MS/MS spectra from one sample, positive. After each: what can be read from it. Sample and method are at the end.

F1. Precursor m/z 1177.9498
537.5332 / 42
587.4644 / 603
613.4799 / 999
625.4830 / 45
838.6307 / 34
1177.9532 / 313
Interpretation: Best ion formula, uncertain: C74H129O10+. This ion alone may not settle the call. Much of the strong signal is not assigned to this ion. Retention 438 s.

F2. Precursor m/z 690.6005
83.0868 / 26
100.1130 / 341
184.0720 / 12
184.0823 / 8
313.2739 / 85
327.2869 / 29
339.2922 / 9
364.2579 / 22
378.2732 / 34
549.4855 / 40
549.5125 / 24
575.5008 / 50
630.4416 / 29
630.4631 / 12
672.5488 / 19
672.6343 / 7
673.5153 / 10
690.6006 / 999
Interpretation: Fragments with one fitting formula: 100.1130 C6H14N+, 83.0868 C6H11+. Formula: undetermined. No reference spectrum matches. Retention 440 s.

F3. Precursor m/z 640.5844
100.1130 / 592 C6H14N+
151.1534 / 20
281.2951 / 13
313.2746 / 19
325.2843 / 14
327.2846 / 53
339.2969 / 151
385.2703 / 21
451.3310 / 23
507.4005 / 64
507.4141 / 42
580.4222 / 48
605.5129 / 84
605.5364 / 59
622.6146 / 60
638.4391 / 20
638.5266 / 27
640.5846 / 999 C39H78NO5+ (precursor)
Interpretation: Best ion formula, uncertain: C39H78NO5+. Retention 444 s.

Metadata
Source: Homo sapiens
Strain: Huh-7
Material: cultured liver cells
Method: positive mode QTOF
Dataset: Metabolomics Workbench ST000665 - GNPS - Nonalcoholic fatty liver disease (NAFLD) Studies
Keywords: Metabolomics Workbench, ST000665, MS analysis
